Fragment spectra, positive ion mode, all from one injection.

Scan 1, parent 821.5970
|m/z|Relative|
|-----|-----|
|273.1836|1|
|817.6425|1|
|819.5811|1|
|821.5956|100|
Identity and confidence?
Ion formula probably C42H86NaO13+. Another ion of the same compound would help confirm this. Eluted at 8.2 min.

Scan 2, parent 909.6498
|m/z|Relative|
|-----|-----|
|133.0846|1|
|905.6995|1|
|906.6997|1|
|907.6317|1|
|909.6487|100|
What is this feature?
Ion formula probably C46H94NaO15+. Another ion of the same compound would help confirm this. Eluted at 8.1 min.

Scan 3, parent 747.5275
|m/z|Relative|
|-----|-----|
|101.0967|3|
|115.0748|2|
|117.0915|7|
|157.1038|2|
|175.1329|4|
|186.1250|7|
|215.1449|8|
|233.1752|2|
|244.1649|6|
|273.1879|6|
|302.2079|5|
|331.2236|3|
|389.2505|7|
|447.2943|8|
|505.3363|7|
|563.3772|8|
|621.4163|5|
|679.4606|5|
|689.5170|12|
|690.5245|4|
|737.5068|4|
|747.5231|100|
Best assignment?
Low-mass fragments fit 117.0915 C6H13O2+, 101.0967 C6H13O+. Eluted at 8.1 min.

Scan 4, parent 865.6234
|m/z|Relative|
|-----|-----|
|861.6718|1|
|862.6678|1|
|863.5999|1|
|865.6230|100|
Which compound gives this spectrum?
Ion formula probably C44H90NaO14+. Another ion of the same compound would help confirm this. Eluted at 8.1 min.

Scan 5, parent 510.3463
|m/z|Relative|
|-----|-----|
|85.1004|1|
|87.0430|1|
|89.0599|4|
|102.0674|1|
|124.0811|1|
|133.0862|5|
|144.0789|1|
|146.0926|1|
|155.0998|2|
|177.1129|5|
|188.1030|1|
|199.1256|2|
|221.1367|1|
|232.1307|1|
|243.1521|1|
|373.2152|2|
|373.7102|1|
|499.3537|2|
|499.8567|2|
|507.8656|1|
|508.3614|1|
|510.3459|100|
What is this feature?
Ion formula probably C25H54NO5P2+. A better scan would help confirm this. Eluted at 8.1 min.

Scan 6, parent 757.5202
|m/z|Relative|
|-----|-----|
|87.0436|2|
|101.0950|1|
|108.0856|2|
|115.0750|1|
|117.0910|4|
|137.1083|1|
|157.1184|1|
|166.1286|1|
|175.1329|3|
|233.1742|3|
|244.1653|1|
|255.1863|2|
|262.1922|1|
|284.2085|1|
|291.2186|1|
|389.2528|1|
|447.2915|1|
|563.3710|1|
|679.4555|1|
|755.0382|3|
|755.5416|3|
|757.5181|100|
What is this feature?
Low-mass fragments fit 117.0910 C6H13O2+, 87.0436 C4H7O2+. Eluted at 8.1 min.

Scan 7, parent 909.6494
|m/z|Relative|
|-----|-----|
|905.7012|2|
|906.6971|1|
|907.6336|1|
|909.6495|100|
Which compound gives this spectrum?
Ion formula probably C46H94NaO15+. Another ion of the same compound would help confirm this. Eluted at 8.1 min.

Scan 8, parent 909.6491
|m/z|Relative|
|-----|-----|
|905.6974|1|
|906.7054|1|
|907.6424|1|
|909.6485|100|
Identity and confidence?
Ion formula probably C46H94NaO15+. Another ion of the same compound would help confirm this. Eluted at 8.2 min.
